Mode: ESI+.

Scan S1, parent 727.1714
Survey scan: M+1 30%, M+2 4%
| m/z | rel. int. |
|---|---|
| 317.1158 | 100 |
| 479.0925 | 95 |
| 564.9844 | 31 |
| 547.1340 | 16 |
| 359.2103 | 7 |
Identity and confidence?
Tentative composition C31H35O20+. This scan alone may not settle the call. Elutes at 2376 s. Collision energy 35.

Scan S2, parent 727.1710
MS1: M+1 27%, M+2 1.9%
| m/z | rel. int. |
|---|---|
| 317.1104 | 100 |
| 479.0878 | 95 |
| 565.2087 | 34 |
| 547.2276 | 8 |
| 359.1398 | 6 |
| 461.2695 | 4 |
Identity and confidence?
Tentative composition C31H35O20+. This scan alone may not settle the call. Elutes at 2378 s. Collision energy 35.

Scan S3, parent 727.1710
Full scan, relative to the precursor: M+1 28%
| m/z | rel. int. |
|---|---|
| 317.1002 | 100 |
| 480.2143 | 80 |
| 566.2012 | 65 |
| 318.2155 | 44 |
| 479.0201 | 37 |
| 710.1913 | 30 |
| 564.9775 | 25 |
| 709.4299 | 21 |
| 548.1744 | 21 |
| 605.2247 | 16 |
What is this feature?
Tentative composition C31H35O20+. This scan alone may not settle the call. Elutes at 2381 s. Collision energy 35.

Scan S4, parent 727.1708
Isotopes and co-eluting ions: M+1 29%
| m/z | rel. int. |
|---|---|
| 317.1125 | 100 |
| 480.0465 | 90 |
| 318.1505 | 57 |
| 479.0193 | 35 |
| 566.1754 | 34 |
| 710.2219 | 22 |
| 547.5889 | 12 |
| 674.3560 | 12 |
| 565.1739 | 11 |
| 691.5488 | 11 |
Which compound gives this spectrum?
Tentative composition C31H35O20+. This scan alone may not settle the call. Some main peaks are unassigned, so the spectrum may be mixed. Elutes at 2383 s. Collision energy 35.

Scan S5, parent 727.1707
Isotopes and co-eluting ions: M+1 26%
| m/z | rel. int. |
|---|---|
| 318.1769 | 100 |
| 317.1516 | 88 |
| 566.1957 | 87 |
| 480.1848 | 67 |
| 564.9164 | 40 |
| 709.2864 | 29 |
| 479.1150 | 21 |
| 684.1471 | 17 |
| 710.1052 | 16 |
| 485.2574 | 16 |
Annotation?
Tentative composition C31H35O20+. This scan alone may not settle the call. Elutes at 2384 s. Collision energy 35.

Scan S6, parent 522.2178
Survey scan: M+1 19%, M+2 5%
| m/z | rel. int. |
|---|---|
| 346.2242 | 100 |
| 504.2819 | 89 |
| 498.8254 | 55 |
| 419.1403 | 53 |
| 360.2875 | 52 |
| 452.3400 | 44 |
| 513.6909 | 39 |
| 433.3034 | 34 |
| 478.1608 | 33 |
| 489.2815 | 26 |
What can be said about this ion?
Tentative composition C22H36NO13+. This scan alone may not settle the call. Some main peaks are unassigned, so the spectrum may be mixed. Elutes at 2405 s. Collision energy 35.

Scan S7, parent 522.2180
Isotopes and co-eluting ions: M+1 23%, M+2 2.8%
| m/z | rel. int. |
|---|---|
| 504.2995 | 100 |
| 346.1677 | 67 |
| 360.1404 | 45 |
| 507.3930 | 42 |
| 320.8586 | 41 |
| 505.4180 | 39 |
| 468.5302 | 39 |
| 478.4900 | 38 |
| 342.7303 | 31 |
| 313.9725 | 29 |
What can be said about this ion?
Tentative composition C22H36NO13+. This scan alone may not settle the call. Some main peaks are unassigned, so the spectrum may be mixed. Elutes at 2407 s. Collision energy 35.

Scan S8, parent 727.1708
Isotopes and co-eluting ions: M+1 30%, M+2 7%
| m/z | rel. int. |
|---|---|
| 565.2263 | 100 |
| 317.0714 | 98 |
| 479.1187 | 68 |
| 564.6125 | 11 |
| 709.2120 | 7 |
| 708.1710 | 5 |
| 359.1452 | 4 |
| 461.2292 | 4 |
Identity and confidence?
Tentative composition C31H35O20+. This scan alone may not settle the call. Elutes at 2410 s. Collision energy 35.
Assigned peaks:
  m/z 479.1187 C22H23O12+
  m/z 317.0714 C9H17O12+

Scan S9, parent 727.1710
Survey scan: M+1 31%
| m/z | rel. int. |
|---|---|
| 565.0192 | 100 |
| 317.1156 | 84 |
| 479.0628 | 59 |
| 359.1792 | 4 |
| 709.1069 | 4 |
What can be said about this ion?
Tentative composition C31H35O20+. This scan alone may not settle the call. Elutes at 2412 s. Collision energy 35.

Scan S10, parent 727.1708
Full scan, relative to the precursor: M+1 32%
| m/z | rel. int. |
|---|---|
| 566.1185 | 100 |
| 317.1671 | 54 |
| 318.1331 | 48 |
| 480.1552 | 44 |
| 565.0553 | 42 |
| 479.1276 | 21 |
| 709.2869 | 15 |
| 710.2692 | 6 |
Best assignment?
Tentative composition C31H35O20+. This scan alone may not settle the call. Some main peaks are unassigned, so the spectrum may be mixed. Elutes at 2416 s. Collision energy 35.

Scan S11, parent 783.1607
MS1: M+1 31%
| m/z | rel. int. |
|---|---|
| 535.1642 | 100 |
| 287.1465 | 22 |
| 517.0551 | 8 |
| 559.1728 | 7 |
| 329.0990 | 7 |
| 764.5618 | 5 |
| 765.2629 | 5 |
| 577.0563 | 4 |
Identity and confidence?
Tentative composition C33H35O22+. This scan alone may not settle the call. Elutes at 2417 s. Collision energy 35.

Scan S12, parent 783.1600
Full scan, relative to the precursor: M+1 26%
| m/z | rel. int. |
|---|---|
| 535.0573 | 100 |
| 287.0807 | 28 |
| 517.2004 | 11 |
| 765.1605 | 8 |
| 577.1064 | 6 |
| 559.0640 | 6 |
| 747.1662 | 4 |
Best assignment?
C33H35O22+; most likely C33H34O22 as [M+H]+. No structure assigned. This scan alone may not settle the call. Elutes at 2421 s. Collision energy 35.
Assigned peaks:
  m/z 535.0573 C19H19O18+
Structure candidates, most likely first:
  O=C(O)CC(=O)OCC1OC(Oc2cc(O)c3c(=O)cc(-c4ccc(O)c(OC5OC(COC(=O)CC(=O)O)C(O)C(O)C5O)c4)oc3c2)C(O)C(O)C1O as [M+H]+ (in silico), p=0.06
  O=C(O)CC(=O)OCC1OC(Oc2cc3c(OC4OC(COC(=O)CC(=O)O)C(O)C(O)C4O)cc(O)cc3[o+]c2-c2ccc(O)c(O)c2)C(O)C(O)C1O as [M]+, p=0.05
  something else, p=0.89

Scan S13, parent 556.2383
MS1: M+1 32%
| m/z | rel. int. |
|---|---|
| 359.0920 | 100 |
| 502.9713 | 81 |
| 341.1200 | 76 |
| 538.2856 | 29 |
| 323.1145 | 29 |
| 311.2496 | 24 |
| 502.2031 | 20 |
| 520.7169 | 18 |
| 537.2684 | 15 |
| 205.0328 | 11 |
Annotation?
Tentative composition C26H38NO12+. This scan alone may not settle the call. Some main peaks are unassigned, so the spectrum may be mixed. Elutes at 2431 s. Collision energy 35.

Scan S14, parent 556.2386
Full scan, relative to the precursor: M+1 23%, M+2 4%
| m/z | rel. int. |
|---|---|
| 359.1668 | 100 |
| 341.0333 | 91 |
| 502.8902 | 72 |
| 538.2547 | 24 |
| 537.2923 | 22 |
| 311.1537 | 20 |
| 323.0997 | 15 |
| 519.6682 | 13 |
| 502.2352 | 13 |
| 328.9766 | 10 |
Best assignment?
Tentative composition C26H38NO12+. This scan alone may not settle the call. Some main peaks are unassigned, so the spectrum may be mixed. Elutes at 2434 s. Collision energy 35.

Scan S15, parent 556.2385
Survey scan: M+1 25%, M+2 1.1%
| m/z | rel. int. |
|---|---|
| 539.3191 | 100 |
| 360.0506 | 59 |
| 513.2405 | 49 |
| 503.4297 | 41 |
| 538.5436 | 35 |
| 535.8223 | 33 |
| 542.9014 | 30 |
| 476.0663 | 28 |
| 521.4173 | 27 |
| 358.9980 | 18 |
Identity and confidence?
Tentative composition C26H38NO12+. This scan alone may not settle the call. Some main peaks are unassigned, so the spectrum may be mixed. Elutes at 2437 s. Collision energy 35.

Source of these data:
Listed for the study as a whole: Petroselinum crispum, blank sample
MS platform: LTQ-FT (Thermo Fisher Scientific)
Sample metadata: tissue: shoot; cultivar: Paramount; organism: Petroselinum crispum; treatment: greenhouse grown, 34S labeled
Dataset: LC-MS analysis of parsley
